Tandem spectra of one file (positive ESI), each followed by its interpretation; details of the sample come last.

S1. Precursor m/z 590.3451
148.0040 100.0, 426.2655 29.9 (C21H41NNaO4S+ loss of C10H12O2), 438.2658 29.1 (C22H41NNaO4S+ loss of C9H12O2), 590.3430 20.2, 464.3513 2.9, 116.0708 2.8, 217.8909 2.3, 165.0911 2.3, 400.6653 2.2, 84.8889 1.8
C31H53NNaO6S+; most likely C31H53NO6S as [M+Na]+. No structure assigned. Estimated probability 0.83. Elutes at 10.1 min.
Possible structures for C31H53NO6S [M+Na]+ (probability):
- Cc1c(C)c2c(c(C)c1O)CCC(C)(CCCC(C)CCCC(C)CCCC(C)C(=O)NCCS(=O)(=O)O)O2 (in silico), p=15%
- something else, p=85%

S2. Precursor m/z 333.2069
236.1260 100.0, 251.1794 55.3 (C19H23+ loss of CH6O4), 315.1958 48.3 (C20H27O3+ loss of H2O), 269.1896 25.3 (C19H25O+ loss of CH2O2 + H2O), 131.0858 23.6 (C10H11+), 297.1850 21.3 (C20H25O2+ loss of 2 H2O), 195.1168 17.2, 185.1326 13.4 (C14H17+ loss of C6H12O4), 287.2009 12.7 (C19H27O2+ loss of CH2O2), 209.1328 12.4
The ion is C20H29O4+. Estimated probability 1.00. Elutes at 5.3 min.

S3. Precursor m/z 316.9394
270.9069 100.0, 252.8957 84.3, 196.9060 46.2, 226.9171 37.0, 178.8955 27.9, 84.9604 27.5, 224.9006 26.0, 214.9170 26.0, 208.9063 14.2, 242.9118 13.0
Reads as inorganic or metal-containing ion. Estimated probability 0.80. Elutes at 13.9 min.

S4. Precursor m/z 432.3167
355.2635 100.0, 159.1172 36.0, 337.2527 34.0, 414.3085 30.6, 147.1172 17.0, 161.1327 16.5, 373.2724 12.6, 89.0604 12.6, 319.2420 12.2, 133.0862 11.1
Losses from the precursor: H2O to 414.3085. Fragments with one fitting formula: 161.1327 C12H17+, 159.1172 C12H15+, 147.1172 C11H15+, 133.0862 C6H13O3+, 89.0604 C4H9O2+. Elutes at 6.8 min.

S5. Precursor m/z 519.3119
466.2629 100.0 (C25H40NO5S+ loss of 2 H2O + NH3), 126.0222 85.3 (C2H8NO3S+), 323.2377 39.8, 448.2521 31.7 (C25H38NO4S+ loss of H9NO3), 305.2275 20.4, 341.2476 19.9 (C23H33O2+ loss of C2H14N2O5S), 281.2267 18.1 (C21H29+), 484.2716 10.7, 161.1328 9.6 (C12H17+), 159.1168 8.4 (C12H15+)
C25H47N2O7S+; most likely C25H43NO7S as [M+NH4]+. No structure assigned. Estimated probability 0.73. Elutes at 5.0 min.
Possible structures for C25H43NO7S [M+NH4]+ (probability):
- CC(CC(=O)NCCS(=O)(=O)O)C1CCC2C3C(O)C(O)C4CC(O)CCC4(C)C3CCC12C (in silico), p=10%
- CC(CC(=O)NCCS(=O)(=O)O)C1CCC2C3C(O)CC4CC(O)CCC4(C)C3CC(O)C12C, p=8%
- something else, p=82%

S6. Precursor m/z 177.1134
177.1137 100.0 (precursor), 136.0825 57.9, 135.0766 27.9, 95.0613 18.2 (C5H7N2+ loss of C4H6N2), 134.0715 15.5 (C7H8N3+ loss of C2H5N), 109.0770 10.2 (C6H9N2+ loss of C3H4N2), 137.0951 9.2 (C7H11N3+•), 122.0717 9.2 (C6H8N3+ loss of C3H5N), 94.0534 8.9 (C5H6N2+•), 160.0868 8.7 (C9H10N3+ loss of NH3)
C9H13N4+; most likely C9H12N4 as [M+H]+. No structure assigned. Estimated probability 0.79. Elutes at 13.4 min.

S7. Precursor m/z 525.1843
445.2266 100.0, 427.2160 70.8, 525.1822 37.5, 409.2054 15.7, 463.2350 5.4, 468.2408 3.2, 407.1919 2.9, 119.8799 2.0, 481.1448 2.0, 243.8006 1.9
Losses from the precursor: SO3 to 445.2266. Ranked ion formulas (unconfirmed): C31H29N2O4S+, score 0.13. Elutes at 6.4 min.

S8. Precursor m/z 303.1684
180.1020 100.0 (C10H14NO2+ loss of C7H9NO), 124.0760 24.0 (C7H10NO+ loss of C10H13NO2), 90.9773 13.0, 166.1673 7.4, 190.1674 5.6, 303.1699 4.7 (precursor), 208.1790 3.4, 81.0710 3.4, 109.1012 3.1, 220.9361 2.9
Ion formula probably C17H23N2O3+. Estimated probability 0.53. Elutes at 8.0 min.

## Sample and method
Species: Mus musculus
Mass spectrometer: Q Exactive
Study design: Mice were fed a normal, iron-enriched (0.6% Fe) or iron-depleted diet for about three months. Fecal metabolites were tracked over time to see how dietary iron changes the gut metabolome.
Health: healthy
Treatment: iron-deficient diet
Time: day 82
Method: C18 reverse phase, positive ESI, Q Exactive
Material: feces
Extract: methanol-water (4:1)
Title: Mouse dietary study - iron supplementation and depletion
